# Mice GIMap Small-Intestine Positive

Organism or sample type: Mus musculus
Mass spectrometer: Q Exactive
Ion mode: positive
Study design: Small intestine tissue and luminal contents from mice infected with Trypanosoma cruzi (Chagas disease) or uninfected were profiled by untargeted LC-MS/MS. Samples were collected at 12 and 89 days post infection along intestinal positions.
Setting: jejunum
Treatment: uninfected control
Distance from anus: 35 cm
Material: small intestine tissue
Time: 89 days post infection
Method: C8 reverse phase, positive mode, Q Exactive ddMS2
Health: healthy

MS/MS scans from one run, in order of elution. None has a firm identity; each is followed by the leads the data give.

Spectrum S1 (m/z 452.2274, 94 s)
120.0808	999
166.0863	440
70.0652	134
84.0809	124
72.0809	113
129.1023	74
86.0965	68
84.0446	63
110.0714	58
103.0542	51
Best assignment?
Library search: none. Formula: undetermined. Fragments with one fitting formula: 129.1023 C6H13N2O+, 120.0808 C8H10N+, 110.0714 C5H8N3+, 103.0542 C8H7+, 86.0965 C5H12N+, 84.0809 C5H10N+, 84.0446 C4H6NO+, 72.0809 C4H10N+, 70.0652 C4H8N+. Often a marker: 120.0808 (phenylalanine immonium); isomers are possible.

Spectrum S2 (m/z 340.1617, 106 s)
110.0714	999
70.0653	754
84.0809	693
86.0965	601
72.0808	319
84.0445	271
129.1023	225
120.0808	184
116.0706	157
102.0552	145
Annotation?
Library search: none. Candidate ion formulas, none certain: C14H22N5O5+, score 0.68. Top candidate: [M+H]+ of C14H21N5O5. If C14H22N5O5+: assigned ions: 129.1023 C6H13N2O+, 120.0808 C8H10N+, 116.0706 C5H10NO2+, 110.0714 C5H8N3+, 102.0552 C4H8NO2+, 86.0965 C5H12N+, 84.0809 C5H10N+, 84.0445 C4H6NO+, 72.0808 C4H10N+, 70.0653 C4H8N+.

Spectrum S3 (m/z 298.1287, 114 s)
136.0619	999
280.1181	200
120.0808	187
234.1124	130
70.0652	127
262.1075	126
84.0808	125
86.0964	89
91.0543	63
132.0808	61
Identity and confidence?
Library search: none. Formula: undetermined. Losses from the precursor: H2O to 280.1181, 2 H2O to 262.1075, CH2O2 + H2O to 234.1124. Fragments with one fitting formula: 136.0619 C5H6N5+, 132.0808 C9H10N+, 120.0808 C8H10N+, 91.0543 C7H7+, 86.0964 C5H12N+, 84.0808 C5H10N+, 70.0652 C4H8N+. Often a marker: 136.0619 (protonated adenine), 120.0808 (phenylalanine immonium); isomers are possible.

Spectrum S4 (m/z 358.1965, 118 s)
70.0652	999 (C4H8N+)
86.0964	549 (C5H12N+)
84.0808	310 (C5H10N+)
116.0707	187 (C5H10NO2+)
84.0445	185 (C4H6NO+)
72.0809	169 (C4H10N+)
245.1132	167 (C10H17N2O5+)
129.1023	155 (C6H13N2O+)
132.1020	113 (C6H14NO2+)
110.0713	82 (C5H8N3+)
What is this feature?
[M+H]+ of C16H27N3O6; a weak lead is Ile-Pro-Glu, CCC(C)C(N)C(=O)N1CCCC1C(=O)NC(CCC(=O)O)C(=O)O or something close to it. (p = 0.50)

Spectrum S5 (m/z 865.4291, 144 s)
86.0964	999 (C5H12N+)
157.1334	378 (C8H17N2O+)
120.0807	368 (C8H10N+)
201.1233	287 (C9H17N2O3+)
70.0652	271 (C4H8N+)
300.1551	170 (C13H22N3O5+)
185.1284	169 (C9H17N2O2+)
235.1075	169 (C12H15N2O3+)
229.1180	127 (C10H17N2O4+)
562.2501	79
Best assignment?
Tentative composition C39H61N8O14+. (p = 0.65)

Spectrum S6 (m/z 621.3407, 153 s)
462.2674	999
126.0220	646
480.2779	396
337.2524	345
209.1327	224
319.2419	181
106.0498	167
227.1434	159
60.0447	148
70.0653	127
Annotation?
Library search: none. Formula: undetermined. Fragments with one fitting formula: 106.0498 C3H8NO3+, 70.0653 C4H8N+, 60.0447 C2H6NO+.

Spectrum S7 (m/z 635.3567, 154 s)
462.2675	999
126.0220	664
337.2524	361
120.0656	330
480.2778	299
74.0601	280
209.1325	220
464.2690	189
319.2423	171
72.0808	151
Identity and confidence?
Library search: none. Formula: undetermined. Fragments with one fitting formula: 120.0656 C4H10NO3+, 74.0601 C3H8NO+, 72.0808 C4H10N+.

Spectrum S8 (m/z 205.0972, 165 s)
188.0706	999 (C11H10NO2+)
146.0601	849 (C9H8NO+)
118.0652	338 (C8H8N+)
144.0809	186 (C10H10N+)
145.1012	152
117.0699	121 (C9H9+)
91.0543	103 (C7H7+)
132.0809	100 (C9H10N+)
159.0918	98 (C10H11N2+)
187.1119	74
What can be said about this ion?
C11H13N2O2+; most likely C11H12N2O2 as [M+H]+. No structure assigned. (p = 0.94).
Chance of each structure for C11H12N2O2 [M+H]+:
  Tryptophan, NC(Cc1c[nH]c2ccccc12)C(=O)O 30%
  not listed 70%
